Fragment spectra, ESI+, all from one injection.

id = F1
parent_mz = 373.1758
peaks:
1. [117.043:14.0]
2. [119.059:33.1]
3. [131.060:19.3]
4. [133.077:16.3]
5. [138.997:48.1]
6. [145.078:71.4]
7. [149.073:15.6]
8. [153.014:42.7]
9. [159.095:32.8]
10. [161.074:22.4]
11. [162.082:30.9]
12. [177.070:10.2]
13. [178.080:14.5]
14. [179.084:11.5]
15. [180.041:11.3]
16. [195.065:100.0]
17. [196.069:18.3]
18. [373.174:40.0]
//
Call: Ion formula probably C20H25N2O5+. This ion alone may not settle the call. Some main peaks are unassigned, so the spectrum may be mixed. Retention 5.7 min.

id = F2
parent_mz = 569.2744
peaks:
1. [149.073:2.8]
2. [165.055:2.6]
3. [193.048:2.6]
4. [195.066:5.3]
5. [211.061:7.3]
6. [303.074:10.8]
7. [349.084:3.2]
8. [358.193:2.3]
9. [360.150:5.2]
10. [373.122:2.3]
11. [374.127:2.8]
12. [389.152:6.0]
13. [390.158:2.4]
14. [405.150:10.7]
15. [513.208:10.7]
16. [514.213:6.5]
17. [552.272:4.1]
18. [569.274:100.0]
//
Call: No confident formula. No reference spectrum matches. Retention 5.8 min.

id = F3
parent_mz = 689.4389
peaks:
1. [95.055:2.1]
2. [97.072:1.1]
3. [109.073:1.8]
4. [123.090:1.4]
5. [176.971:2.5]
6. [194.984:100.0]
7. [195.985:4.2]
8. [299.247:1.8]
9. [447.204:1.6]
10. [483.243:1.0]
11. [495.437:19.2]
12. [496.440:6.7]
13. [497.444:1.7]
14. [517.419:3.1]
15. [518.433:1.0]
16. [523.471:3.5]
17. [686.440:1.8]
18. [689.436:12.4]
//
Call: Ion formula probably C34H67NaO10P+. Retention 5.9 min.
Peak formulas, by exact mass: m/z 495.437 C29H60NaO4+ | m/z 689.436 C34H67NaO10P+ precursor

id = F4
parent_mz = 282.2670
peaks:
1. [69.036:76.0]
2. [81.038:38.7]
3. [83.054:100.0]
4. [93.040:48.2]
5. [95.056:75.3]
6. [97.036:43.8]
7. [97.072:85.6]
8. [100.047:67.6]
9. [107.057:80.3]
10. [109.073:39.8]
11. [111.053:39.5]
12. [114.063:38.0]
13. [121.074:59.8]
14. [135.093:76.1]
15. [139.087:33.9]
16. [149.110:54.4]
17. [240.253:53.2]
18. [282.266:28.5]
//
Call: No confident formula. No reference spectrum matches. Retention 6.0 min.

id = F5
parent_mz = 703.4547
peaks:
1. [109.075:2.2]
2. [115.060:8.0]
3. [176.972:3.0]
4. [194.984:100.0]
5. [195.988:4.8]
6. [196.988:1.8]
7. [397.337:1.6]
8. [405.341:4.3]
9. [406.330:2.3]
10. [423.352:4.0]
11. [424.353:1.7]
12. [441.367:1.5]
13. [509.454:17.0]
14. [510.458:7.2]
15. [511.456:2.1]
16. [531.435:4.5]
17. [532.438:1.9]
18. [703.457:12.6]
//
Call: Ion formula probably C35H69NaO10P+. Retention 6.2 min.
Peak formulas, by exact mass: m/z 509.454 C30H62NaO4+ | m/z 703.457 C35H69NaO10P+ precursor

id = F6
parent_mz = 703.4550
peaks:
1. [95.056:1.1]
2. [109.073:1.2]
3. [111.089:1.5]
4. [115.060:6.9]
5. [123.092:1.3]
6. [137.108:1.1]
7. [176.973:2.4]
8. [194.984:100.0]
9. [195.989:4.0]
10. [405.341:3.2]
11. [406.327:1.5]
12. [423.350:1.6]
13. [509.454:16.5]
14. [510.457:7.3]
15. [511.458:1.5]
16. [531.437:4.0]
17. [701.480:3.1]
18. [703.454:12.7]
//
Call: Ion formula probably C35H69NaO10P+. Retention 6.3 min.
Peak formulas, by exact mass: m/z 509.454 C30H62NaO4+ | m/z 531.437 C32H60NaO4+ | m/z 703.454 C35H69NaO10P+ precursor

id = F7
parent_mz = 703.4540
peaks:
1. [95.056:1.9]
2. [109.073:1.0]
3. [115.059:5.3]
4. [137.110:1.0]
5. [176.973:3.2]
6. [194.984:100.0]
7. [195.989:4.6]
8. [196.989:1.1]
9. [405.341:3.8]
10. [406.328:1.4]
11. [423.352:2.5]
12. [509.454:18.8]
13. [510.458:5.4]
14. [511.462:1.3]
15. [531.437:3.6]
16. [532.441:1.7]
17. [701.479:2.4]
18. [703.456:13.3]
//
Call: Ion formula probably C35H69NaO10P+. Retention 6.3 min.
Peak formulas, by exact mass: m/z 509.454 C30H62NaO4+ | m/z 703.456 C35H69NaO10P+ precursor

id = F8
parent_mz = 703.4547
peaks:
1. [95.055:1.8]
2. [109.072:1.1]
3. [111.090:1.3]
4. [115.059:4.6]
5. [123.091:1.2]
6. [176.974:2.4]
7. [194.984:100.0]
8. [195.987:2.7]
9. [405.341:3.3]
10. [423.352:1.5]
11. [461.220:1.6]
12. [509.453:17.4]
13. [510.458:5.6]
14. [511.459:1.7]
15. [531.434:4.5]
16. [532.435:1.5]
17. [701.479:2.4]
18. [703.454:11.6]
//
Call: Ion formula probably C35H69NaO10P+. Retention 6.3 min.
Peak formulas, by exact mass: m/z 509.453 C30H62NaO4+ | m/z 703.454 C35H69NaO10P+ precursor

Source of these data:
Organism listed for the study: Skin microbe isolates
MS platform: impact HD
Study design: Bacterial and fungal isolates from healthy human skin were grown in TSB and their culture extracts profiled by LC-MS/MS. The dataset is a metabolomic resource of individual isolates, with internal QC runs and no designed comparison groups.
Material: culture extract of skin isolate
Setting: human skin isolate
Extract: SPE HLB, 100% MeOH elution
Medium: TSB
Dataset: Human Skin Microbiome Isolates
Tags: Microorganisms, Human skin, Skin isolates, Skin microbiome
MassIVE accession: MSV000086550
